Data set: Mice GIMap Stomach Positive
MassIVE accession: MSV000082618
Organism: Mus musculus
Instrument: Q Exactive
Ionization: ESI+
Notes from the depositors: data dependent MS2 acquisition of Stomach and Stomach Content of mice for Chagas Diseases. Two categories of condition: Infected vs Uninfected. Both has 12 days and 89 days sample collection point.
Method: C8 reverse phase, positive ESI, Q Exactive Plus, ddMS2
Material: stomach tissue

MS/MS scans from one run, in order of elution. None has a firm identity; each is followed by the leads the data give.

{"title": 1, "prec_mz": 86.0962, "charge_state": "1+", "rt_sec": 219, "mz_values": [53.0025, 55.0180, 56.0496, 57.0575, 58.0653, 59.0687, 68.0495, 69.0334, 69.0532, 69.0570, 69.0698, 70.0650, 71.0603, 71.0729, 86.0962], "intensity_values": [14, 5, 11, 13, 126, 8, 24, 78, 16, 17, 113, 9, 16, 17, 1000], "ann": ["", "", "C3H6N+ (C2H6 lost)", "", "C3H8N+ (C2H4 lost)", "", "", "", "", "", "C5H9+ (NH3 lost)", "C4H8N+ (CH4 lost)", "", "", "precursor"]}
Ion C5H12N+, likely [M+H]+ of C5H11N; structure open. Likely class: Organonitrogen compounds.

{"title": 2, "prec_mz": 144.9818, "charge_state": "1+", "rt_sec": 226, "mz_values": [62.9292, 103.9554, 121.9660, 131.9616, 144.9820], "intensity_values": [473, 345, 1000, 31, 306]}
Reads as inorganic or metal-containing ion.

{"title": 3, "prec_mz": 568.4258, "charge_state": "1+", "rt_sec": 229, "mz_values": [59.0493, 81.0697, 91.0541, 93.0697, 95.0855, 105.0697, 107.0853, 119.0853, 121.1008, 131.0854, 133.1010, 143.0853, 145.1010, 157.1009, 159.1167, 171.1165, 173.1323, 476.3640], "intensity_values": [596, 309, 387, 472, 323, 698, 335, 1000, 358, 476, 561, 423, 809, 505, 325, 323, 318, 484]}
Ranked ion formulas (unconfirmed): C38H54N3O+ (score 0.09, explains 100%). Small ions: 173.1323 C13H17+, 171.1165 C13H15+, 159.1167 C12H15+, 157.1009 C12H13+, 145.1010 C11H13+, 143.0853 C11H11+, 133.1010 C10H13+, 131.0854 C10H11+, 121.1008 C9H13+, 119.0853 C9H11+, 107.0853 C8H11+, 105.0697 C8H9+, 95.0855 C7H11+, 93.0697 C7H9+, 91.0541 C7H7+, 81.0697 C6H9+, 59.0493 C3H7O+.

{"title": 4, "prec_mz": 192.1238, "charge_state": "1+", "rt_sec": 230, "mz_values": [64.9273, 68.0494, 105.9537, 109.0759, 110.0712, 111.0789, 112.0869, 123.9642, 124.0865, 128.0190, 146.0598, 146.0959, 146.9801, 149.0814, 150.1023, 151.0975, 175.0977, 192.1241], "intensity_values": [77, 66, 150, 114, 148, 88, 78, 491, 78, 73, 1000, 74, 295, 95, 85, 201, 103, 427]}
Ion formula probably C9H14N5+.

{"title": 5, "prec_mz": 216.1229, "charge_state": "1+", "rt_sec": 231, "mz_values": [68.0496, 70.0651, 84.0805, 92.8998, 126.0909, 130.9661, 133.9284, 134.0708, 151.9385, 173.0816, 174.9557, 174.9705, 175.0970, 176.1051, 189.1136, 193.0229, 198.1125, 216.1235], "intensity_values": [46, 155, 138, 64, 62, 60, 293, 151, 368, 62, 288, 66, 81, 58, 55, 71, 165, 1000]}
Ion formula probably C10H18NO4+. This spectrum alone may not be enough to confirm it.

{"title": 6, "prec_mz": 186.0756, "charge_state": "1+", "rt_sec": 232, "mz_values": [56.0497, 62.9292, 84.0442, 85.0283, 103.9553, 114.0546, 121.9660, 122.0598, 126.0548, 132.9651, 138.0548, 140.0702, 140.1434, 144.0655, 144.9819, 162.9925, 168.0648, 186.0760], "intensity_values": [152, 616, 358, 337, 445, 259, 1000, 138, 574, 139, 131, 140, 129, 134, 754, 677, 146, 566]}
Ion formula probably C8H12NO4+.

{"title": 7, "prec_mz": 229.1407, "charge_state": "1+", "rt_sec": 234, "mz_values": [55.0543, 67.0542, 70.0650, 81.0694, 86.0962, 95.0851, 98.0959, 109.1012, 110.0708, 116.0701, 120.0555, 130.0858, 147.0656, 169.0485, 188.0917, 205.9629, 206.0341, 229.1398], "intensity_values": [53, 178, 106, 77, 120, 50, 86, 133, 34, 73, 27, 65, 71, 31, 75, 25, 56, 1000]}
Small ions: 120.0555 C6H6N3+, 110.0708 C5H8N3+, 98.0959 C6H12N+, 86.0962 C5H12N+, 70.0650 C4H8N+.

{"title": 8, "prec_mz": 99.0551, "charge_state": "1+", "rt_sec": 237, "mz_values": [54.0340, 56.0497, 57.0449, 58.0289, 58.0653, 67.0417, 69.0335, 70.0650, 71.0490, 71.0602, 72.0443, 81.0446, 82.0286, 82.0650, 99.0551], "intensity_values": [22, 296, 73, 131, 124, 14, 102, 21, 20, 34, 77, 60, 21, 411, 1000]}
Ion formula C4H7N2O+; adduct and structure open.

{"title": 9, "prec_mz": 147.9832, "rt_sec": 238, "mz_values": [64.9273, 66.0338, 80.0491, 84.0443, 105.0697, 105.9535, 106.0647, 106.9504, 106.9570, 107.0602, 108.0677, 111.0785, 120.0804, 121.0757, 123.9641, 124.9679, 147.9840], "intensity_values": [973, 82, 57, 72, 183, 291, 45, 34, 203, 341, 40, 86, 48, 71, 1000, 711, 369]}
Reads as inorganic or metal-containing ion.

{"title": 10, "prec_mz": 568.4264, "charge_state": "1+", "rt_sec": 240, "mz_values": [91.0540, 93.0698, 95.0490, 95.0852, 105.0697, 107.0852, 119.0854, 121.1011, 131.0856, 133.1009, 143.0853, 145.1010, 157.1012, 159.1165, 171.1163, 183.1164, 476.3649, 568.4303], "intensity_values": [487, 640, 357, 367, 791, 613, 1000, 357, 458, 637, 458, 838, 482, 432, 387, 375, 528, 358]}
Ranked ion formulas (unconfirmed): C36H59NO2P+ (score 0.23, explains 100%). Small ions: 171.1163 C13H15+, 159.1165 C12H15+, 157.1012 C12H13+, 145.1010 C11H13+, 143.0853 C11H11+, 133.1009 C10H13+, 131.0856 C10H11+, 121.1011 C9H13+, 119.0854 C9H11+, 107.0852 C8H11+, 105.0697 C8H9+, 95.0852 C7H11+, 95.0490 C6H7O+, 93.0698 C7H9+, 91.0540 C7H7+.

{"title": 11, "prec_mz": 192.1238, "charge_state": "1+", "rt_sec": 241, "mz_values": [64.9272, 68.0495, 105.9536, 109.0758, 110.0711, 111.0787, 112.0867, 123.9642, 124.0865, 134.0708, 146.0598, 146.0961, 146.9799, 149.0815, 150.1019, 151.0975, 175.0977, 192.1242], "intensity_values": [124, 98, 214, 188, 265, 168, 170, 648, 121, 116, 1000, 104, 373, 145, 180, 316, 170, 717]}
Ion formula probably C9H14N5+.

{"title": 12, "prec_mz": 171.1487, "charge_state": "1+", "rt_sec": 245, "mz_values": [55.0545, 72.0443, 72.0807, 83.0854, 84.0442, 89.0708, 92.0493, 93.0519, 93.0577, 94.0604, 100.1119, 111.0915, 113.1071, 130.0497, 154.1336, 171.1488], "intensity_values": [174, 860, 52, 213, 92, 830, 41, 37, 54, 65, 265, 34, 100, 61, 63, 1000], "ann": ["C4H7+ (C5H12N2O lost)", "C3H6NO+ (C6H13N lost)", "C4H10N+ (C5H9NO lost)", "C6H11+ (C3H8N2O lost)", "C4H6NO+ (C5H13N lost)", "C3H9N2O+ (C6H10 lost)", "C6H6N+ (C3H13NO lost)", "", "", "", "C6H14N+ (C3H5NO lost)", "", "C6H13N2+ (C3H6O lost)", "", "", "precursor"]}
Ion C9H19N2O+, likely [M+H]+ of C9H18N2O; structure open.

{"title": 13, "prec_mz": 181.1443, "charge_state": "1+", "rt_sec": 246, "mz_values": [57.9349, 68.0495, 70.0651, 97.0759, 98.0712, 98.9612, 99.0550, 111.0915, 111.9682, 112.0866, 116.9717, 122.0711, 123.0914, 138.1022, 139.0977, 139.9878, 164.1180, 181.1448], "intensity_values": [275, 258, 434, 588, 282, 261, 313, 311, 256, 258, 906, 331, 549, 584, 390, 785, 509, 1000], "ann": ["", "C4H6N+ (C5H11N3 lost)", "C4H8N+ (C5H9N3 lost)", "C5H9N2+ (C4H8N2 lost)", "C4H8N3+ (C5H9N lost)", "", "", "C6H11N2+ (C3H6N2 lost)", "", "C5H10N3+ (C4H7N lost)", "", "C6H8N3+ (C3H9N lost)", "C7H11N2+ (C2H6N2 lost)", "C7H12N3+ (C2H5N lost)", "C6H11N4+ (C3H6 lost)", "", "C9H14N3+ (NH3 lost)", "precursor"]}
Ion formula C9H17N4+; adduct and structure open.

{"title": 14, "prec_mz": 158.1172, "charge_state": "1+", "rt_sec": 246, "mz_values": [56.0497, 58.0653, 59.0605, 69.0698, 70.0651, 72.0807, 84.0442, 86.0962, 87.0551, 96.0443, 100.0755, 102.0548, 102.0910, 112.0752, 112.1118, 130.0650, 130.1233, 158.1162], "intensity_values": [422, 86, 137, 189, 248, 66, 80, 708, 430, 94, 166, 312, 115, 119, 1000, 89, 66, 267], "ann": ["C3H6N+ (C5H10O2 lost)", "C3H8N+ (C5H8O2 lost)", "", "C5H9+ (C3H7NO2 lost)", "C4H8N+ (C4H8O2 lost)", "C4H10N+ (C4H6O2 lost)", "C4H6NO+ (C4H10O lost)", "C5H12N+ (C3H4O2 lost)", "", "C5H6NO+ (C3H10O lost)", "C5H10NO+ (C3H6O lost)", "C4H8NO2+ (C4H8 lost)", "C5H12NO+ (C3H4O lost)", "C6H10NO+ (C2H6O lost)", "C7H14N+ (CH2O2 lost)", "", "C7H16NO+ (CO lost)", "precursor"]}
Ion C8H16NO2+, likely [M+H]+ of C8H15NO2; structure open.
Chance of each structure for C8H15NO2 [M+H]+: 2-(ethenylamino)-4-methylpentanoic acid, C=CNC(CC(C)C)C(=O)O 0.13; 2-methyl-4-(2-methylpropyl)-1,3-oxazolidin-5-one, CC(C)CC1NC(C)OC1=O 0.04; not listed 0.83

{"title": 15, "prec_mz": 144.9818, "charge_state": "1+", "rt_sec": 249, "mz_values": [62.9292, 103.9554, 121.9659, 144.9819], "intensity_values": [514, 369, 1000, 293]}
Reads as inorganic or metal-containing ion.

{"title": 16, "prec_mz": 208.1553, "charge_state": "1+", "rt_sec": 251, "mz_values": [59.0604, 70.0651, 83.0602, 84.9595, 97.0757, 109.0759, 110.0707, 111.0915, 122.0708, 123.0912, 124.0869, 125.9862, 150.1021, 162.0547, 165.1130, 166.1086, 191.1284, 208.1551], "intensity_values": [211, 253, 216, 576, 257, 202, 199, 286, 185, 210, 193, 163, 369, 1000, 313, 233, 244, 545], "ann": ["C2H7N2+ (C8H11N3 lost)", "C4H8N+ (C6H10N4 lost)", "C4H7N2+ (C6H11N3 lost)", "", "C5H9N2+ (C5H9N3 lost)", "C6H9N2+ (C4H9N3 lost)", "C5H8N3+ (C5H10N2 lost)", "C6H11N2+ (C4H7N3 lost)", "C6H8N3+ (C4H10N2 lost)", "C7H11N2+ (C3H7N3 lost)", "C6H10N3+ (C4H8N2 lost)", "", "C8H12N3+ (C2H6N2 lost)", "", "C8H13N4+ (C2H5N lost)", "C7H12N5+ (C3H6 lost)", "C10H15N4+ (NH3 lost)", "precursor"]}
Ion formula probably C10H18N5+.

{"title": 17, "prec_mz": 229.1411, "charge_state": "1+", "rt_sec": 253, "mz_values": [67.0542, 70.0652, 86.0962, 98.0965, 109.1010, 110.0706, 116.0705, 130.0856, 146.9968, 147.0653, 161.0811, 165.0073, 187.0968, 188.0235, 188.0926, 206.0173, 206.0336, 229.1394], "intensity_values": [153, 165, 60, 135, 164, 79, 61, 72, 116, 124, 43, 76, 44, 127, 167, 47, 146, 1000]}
Small ions: 110.0706 C5H8N3+, 98.0965 C6H12N+, 86.0962 C5H12N+, 70.0652 C4H8N+.

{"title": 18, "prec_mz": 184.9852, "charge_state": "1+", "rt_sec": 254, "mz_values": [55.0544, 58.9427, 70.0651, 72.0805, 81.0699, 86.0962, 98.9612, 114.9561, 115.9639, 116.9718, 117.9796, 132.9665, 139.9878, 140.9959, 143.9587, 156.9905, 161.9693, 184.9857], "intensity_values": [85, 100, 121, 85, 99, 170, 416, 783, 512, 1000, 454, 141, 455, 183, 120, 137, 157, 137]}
Reads as inorganic or metal-containing ion.

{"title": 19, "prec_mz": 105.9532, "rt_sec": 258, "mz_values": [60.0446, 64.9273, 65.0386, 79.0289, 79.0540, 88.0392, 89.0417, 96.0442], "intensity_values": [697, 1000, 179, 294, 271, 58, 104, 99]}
Not annotated.

{"title": 20, "prec_mz": 86.0962, "rt_sec": 258, "mz_values": [53.0025, 55.0181, 55.0545, 56.0497, 57.0575, 58.0653, 59.0686, 68.0494, 69.0335, 69.0528, 69.0572, 69.0699, 70.0651, 71.0603, 71.0729, 86.0962], "intensity_values": [12, 22, 7, 12, 15, 176, 9, 31, 42, 24, 28, 101, 14, 20, 33, 1000], "ann": ["", "", "C4H7+ (CH5N lost)", "C3H6N+ (C2H6 lost)", "", "C3H8N+ (C2H4 lost)", "", "", "", "", "", "C5H9+ (NH3 lost)", "C4H8N+ (CH4 lost)", "", "", "precursor"]}
Ion C5H12N+, likely [M+H]+ of C5H11N; structure open.

{"title": 21, "prec_mz": 99.0551, "rt_sec": 258, "mz_values": [54.0340, 55.0544, 56.0497, 57.0449, 58.0289, 58.0653, 69.0335, 71.0603, 72.0444, 72.0806, 81.0447, 82.0650, 99.0552], "intensity_values": [20, 15, 323, 74, 140, 147, 56, 30, 86, 14, 64, 476, 1000], "ann": ["C3H4N+ (CH3NO lost)", "", "C3H6N+ (HNCO lost)", "C2H5N2+ (C2H2O lost)", "C2H4NO+ (C2H3N lost)", "", "", "C3H7N2+ (CO lost)", "C3H6NO+ (HCN lost)", "", "C4H5N2+ (H2O lost)", "", "precursor"]}
Ion C4H7N2O+, likely [M+H]+ of C4H6N2O; structure open.

{"title": 22, "prec_mz": 158.1171, "charge_state": "1+", "rt_sec": 259, "mz_values": [56.0497, 58.0653, 59.0605, 69.0699, 70.0651, 84.0443, 86.0963, 87.0551, 96.0443, 98.0601, 100.0755, 102.0548, 102.0913, 112.0755, 112.1118, 130.0652, 130.1226, 158.1163], "intensity_values": [410, 77, 112, 173, 192, 75, 643, 426, 78, 65, 117, 271, 118, 121, 1000, 71, 74, 247], "ann": ["C3H6N+ (C5H10O2 lost)", "C3H8N+ (C5H8O2 lost)", "", "C5H9+ (C3H7NO2 lost)", "C4H8N+ (C4H8O2 lost)", "C4H6NO+ (C4H10O lost)", "C5H12N+ (C3H4O2 lost)", "", "C5H6NO+ (C3H10O lost)", "C5H8NO+ (C3H8O lost)", "C5H10NO+ (C3H6O lost)", "C4H8NO2+ (C4H8 lost)", "C5H12NO+ (C3H4O lost)", "C6H10NO+ (C2H6O lost)", "C7H14N+ (CH2O2 lost)", "", "C7H16NO+ (CO lost)", "precursor"]}
Ion C8H16NO2+, likely [M+H]+ of C8H15NO2; structure open.
Chance of each structure for C8H15NO2 [M+H]+: 2-(ethenylamino)-4-methylpentanoic acid, C=CNC(CC(C)C)C(=O)O 0.13; 2-methyl-4-(2-methylpropyl)-1,3-oxazolidin-5-one, CC(C)CC1NC(C)OC1=O 0.04; not listed 0.83

{"title": 23, "prec_mz": 181.1444, "charge_state": "1+", "rt_sec": 261, "mz_values": [56.0497, 68.0495, 70.0651, 95.0603, 97.0759, 98.0711, 99.0552, 110.0711, 111.0916, 112.0868, 116.9717, 122.0710, 123.0915, 138.1024, 139.0975, 139.9877, 164.1181, 181.1447], "intensity_values": [382, 323, 562, 325, 515, 439, 518, 330, 334, 374, 833, 435, 686, 712, 563, 846, 610, 1000], "ann": ["C3H6N+ (C6H11N3 lost)", "C4H6N+ (C5H11N3 lost)", "C4H8N+ (C5H9N3 lost)", "C5H7N2+ (C4H10N2 lost)", "C5H9N2+ (C4H8N2 lost)", "C4H8N3+ (C5H9N lost)", "", "C5H8N3+ (C4H9N lost)", "C6H11N2+ (C3H6N2 lost)", "C5H10N3+ (C4H7N lost)", "", "C6H8N3+ (C3H9N lost)", "C7H11N2+ (C2H6N2 lost)", "C7H12N3+ (C2H5N lost)", "C6H11N4+ (C3H6 lost)", "", "C9H14N3+ (NH3 lost)", "precursor"]}
Ion formula probably C9H17N4+.

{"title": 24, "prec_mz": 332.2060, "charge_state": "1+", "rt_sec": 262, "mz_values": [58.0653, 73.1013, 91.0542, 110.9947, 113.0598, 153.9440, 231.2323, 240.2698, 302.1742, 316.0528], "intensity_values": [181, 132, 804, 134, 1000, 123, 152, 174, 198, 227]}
Ranked ion formulas (unconfirmed): C16H30NO6+ (score 0.57, explains 59%). Assuming C16H30NO6+: fragments: 113.0598 C6H9O2+, 91.0542 C7H7+, 73.1013 C5H13+, 58.0653 C3H8N+.

{"title": 25, "prec_mz": 208.1552, "charge_state": "1+", "rt_sec": 263, "mz_values": [56.0497, 70.0651, 83.0602, 84.9595, 97.0760, 98.0714, 109.0759, 110.0712, 111.0914, 112.0866, 123.0914, 124.0869, 149.0822, 150.1022, 162.0546, 165.1127, 166.1085, 208.1558], "intensity_values": [382, 357, 309, 484, 390, 271, 239, 268, 326, 355, 217, 404, 234, 445, 1000, 401, 285, 789], "ann": ["C3H6N+ (C7H12N4 lost)", "C4H8N+ (C6H10N4 lost)", "C4H7N2+ (C6H11N3 lost)", "", "C5H9N2+ (C5H9N3 lost)", "C4H8N3+ (C6H10N2 lost)", "C6H9N2+ (C4H9N3 lost)", "C5H8N3+ (C5H10N2 lost)", "C6H11N2+ (C4H7N3 lost)", "C5H10N3+ (C5H8N2 lost)", "C7H11N2+ (C3H7N3 lost)", "C6H10N3+ (C4H8N2 lost)", "C7H9N4+ (C3H9N lost)", "C8H12N3+ (C2H6N2 lost)", "", "C8H13N4+ (C2H5N lost)", "C7H12N5+ (C3H6 lost)", "precursor"]}
Ion formula probably C10H18N5+.
